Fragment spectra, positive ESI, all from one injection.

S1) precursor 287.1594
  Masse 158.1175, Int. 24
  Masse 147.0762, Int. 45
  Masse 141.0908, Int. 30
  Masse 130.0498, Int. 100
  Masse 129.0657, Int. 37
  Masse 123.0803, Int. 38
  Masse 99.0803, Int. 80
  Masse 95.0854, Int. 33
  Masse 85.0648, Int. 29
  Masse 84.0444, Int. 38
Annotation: C13H23N2O5+; most likely C13H22N2O5 as [M+H]+. No structure assigned. Class: Carboxylic acids and derivatives. (p = 0.82). Observed at 72 s.
Peak assignments: 84.0444: C4H6NO+; 85.0648: C5H9O+; 95.0854: C7H11+; 99.0803: C6H11O+; 123.0803: C8H11O+; 129.0657: C5H9N2O2+; 130.0498: C5H8NO3+; 141.0908: C8H13O2+; 147.0762: C5H11N2O3+; 158.1175: C8H16NO2+

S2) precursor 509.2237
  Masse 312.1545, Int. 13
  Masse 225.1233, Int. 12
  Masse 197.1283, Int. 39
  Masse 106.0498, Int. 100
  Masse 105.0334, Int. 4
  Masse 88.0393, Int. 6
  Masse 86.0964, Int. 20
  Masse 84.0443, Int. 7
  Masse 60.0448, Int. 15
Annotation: Fragments with one fitting formula: 106.0498 C3H8NO3+, 88.0393 C3H6NO2+, 86.0964 C5H12N+, 84.0443 C4H6NO+, 60.0448 C2H6NO+. Commonly read as 86.0964 (leucine or isoleucine immonium), though other structures fit. Ranked ion formulas (unconfirmed): C23H33N4O9+ 0.17. Observed at 73 s.

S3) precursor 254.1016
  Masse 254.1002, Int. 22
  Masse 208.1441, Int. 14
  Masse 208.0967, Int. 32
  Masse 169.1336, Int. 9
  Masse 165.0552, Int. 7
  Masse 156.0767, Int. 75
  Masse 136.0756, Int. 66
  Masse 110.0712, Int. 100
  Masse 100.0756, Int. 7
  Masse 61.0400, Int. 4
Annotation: Tentative composition C12H16NO5+. This scan alone may not settle the call. Observed at 73 s.

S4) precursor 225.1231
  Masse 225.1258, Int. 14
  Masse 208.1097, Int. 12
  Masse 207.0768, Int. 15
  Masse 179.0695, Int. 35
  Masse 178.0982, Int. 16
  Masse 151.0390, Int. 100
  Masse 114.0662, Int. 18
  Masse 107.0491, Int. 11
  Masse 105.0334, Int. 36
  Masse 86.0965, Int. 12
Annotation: Tentative composition C11H17N2O3+. (p = 0.78). Observed at 73 s.
Peak assignments: 86.0965: C5H12N+; 105.0334: C7H5O+; 107.0491: C7H7O+; 151.0390: C8H7O3+ (C3H10N2 lost); 179.0695: C10H11O3+ (CH6N2 lost); 225.1258: precursor
Ranked candidates for C11H16N2O3 [M+H]+: Butalbital, C=CCC1(CC(C)C)C(=O)NC(=O)NC1=O, p=22%; Vinbarbital, CCC=C(C)C1(CC)C(=O)NC(=O)NC1=O, p=18%; Talbutal, C=CCC1(C(C)CC)C(=O)NC(=O)NC1=O, p=4%; 5-Allyl-5-butylbarbituric acid, C=CCC1(CCCC)C(=O)NC(=O)NC1=O, p=4%; something else, p=52%

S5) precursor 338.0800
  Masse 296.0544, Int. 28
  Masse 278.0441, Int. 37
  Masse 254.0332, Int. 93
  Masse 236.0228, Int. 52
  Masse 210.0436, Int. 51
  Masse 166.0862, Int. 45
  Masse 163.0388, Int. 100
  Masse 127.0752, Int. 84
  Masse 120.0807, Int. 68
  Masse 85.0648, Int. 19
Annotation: Fragments with one fitting formula: 127.0752 C7H11O2+, 120.0807 C8H10N+, 85.0648 C5H9O+. Commonly read as 120.0807 (phenylalanine immonium), though other structures fit. Observed at 73 s.

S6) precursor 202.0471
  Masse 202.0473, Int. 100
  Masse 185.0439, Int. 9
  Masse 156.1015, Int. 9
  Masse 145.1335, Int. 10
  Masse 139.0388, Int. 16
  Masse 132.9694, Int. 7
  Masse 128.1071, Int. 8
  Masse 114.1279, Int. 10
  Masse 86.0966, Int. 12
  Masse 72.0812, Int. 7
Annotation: Tentative composition C9H9NNaO3+. Another ion of the same compound would help confirm this. Observed at 73 s.

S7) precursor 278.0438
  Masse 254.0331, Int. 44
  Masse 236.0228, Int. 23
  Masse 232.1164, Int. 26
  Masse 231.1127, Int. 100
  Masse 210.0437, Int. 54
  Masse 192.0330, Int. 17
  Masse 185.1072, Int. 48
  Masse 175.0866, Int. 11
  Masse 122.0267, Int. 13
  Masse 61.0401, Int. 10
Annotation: No annotation. Observed at 74 s.

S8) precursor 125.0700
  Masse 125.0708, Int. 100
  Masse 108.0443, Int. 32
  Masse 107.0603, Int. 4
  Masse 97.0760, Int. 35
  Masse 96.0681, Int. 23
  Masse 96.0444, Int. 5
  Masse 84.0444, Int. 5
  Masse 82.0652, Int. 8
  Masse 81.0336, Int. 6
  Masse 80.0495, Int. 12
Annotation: C6H9N2O+; most likely C6H8N2O as [M+H]+. No structure assigned. (p = 0.83). Observed at 74 s.
Peak assignments: 80.0495: C5H6N+ (CH3NO lost); 81.0336: C5H5O+ (CH4N2 lost); 82.0652: C5H8N+ (HNCO lost); 84.0444: C4H6NO+ (C2H3N lost); 96.0444: C5H6NO+ (CH3N lost); 97.0760: C5H9N2+ (CO lost); 107.0603: C6H7N2+ (H2O lost); 108.0443: C6H6NO+ (NH3 lost); 125.0708: precursor

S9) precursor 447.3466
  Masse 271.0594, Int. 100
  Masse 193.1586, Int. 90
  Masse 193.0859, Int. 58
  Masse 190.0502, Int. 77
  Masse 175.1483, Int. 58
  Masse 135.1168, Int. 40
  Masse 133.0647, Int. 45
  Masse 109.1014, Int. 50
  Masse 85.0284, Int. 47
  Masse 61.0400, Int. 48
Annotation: Fragments with one fitting formula: 135.1168 C10H15+, 109.1014 C8H13+, 85.0284 C4H5O2+. Observed at 75 s.

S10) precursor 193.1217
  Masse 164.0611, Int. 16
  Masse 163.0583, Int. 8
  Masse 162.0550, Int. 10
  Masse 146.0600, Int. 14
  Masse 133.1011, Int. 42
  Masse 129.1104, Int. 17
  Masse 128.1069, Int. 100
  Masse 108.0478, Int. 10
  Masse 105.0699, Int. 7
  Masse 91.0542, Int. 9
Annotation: C12H17O2+; most likely C12H16O2 as [M+H]+. No structure assigned. Much of the strong signal is not assigned to this ion. Observed at 75 s.

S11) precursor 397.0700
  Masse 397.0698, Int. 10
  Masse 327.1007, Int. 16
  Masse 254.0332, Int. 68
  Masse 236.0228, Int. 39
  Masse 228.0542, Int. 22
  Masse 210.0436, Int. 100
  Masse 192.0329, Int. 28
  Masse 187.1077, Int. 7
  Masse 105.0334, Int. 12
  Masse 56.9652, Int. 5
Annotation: Ranked ion formulas (unconfirmed): C16H17N2O8S+ 0.30. Observed at 75 s.

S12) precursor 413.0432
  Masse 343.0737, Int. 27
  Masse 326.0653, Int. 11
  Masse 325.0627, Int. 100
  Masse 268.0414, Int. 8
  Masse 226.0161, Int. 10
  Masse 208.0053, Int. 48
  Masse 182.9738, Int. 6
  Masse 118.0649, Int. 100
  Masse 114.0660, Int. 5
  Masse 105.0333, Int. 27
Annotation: Likely iron adduct ion: FeC18H17N2O6+. (p = 0.65). Observed at 76 s.

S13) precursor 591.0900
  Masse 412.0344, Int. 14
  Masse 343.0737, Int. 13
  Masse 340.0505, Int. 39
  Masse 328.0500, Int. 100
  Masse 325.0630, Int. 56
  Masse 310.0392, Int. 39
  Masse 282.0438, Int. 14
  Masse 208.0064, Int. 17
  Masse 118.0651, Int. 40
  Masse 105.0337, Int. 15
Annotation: Fragments with one fitting formula: 118.0651 C8H8N+. Observed at 76 s.

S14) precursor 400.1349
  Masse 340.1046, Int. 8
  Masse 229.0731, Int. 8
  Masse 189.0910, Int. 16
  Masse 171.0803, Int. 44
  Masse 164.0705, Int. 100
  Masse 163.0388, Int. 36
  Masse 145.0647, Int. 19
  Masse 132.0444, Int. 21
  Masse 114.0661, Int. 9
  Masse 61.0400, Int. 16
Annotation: Ranked ion formulas (unconfirmed): C16H22N3O9+ 0.51. If C16H22N3O9+: assigned ions: 189.0910 C12H13O2+, 171.0803 C12H11O+, 164.0705 C9H10NO2+, 163.0388 C9H7O3+, 145.0647 C10H9O+, 132.0444 C8H6NO+, 114.0661 C4H8N3O+. Observed at 77 s.

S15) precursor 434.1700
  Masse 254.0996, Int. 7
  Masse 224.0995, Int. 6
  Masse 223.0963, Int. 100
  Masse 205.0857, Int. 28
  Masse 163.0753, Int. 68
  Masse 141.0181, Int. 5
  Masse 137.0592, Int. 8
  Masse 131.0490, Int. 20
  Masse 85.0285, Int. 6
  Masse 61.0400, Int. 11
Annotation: Fragments with one fitting formula: 85.0285 C4H5O2+. Observed at 79 s.

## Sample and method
Organism: Homo sapiens
Acquired on: Q Exactive
Preparation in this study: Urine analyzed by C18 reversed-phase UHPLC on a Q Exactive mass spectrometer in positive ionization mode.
Study design: Urine metabolomics of children and adolescents comparing healthy participants with those with type 1 diabetes. Untargeted LC-MS/MS profiling of urine samples, with solvent blanks, washes and standard mixes as controls.
Method: C18 RP-UHPLC positive mode, Q Exactive
Material: urine
Clinical group: healthy
Project: SEED Grants - - Urine
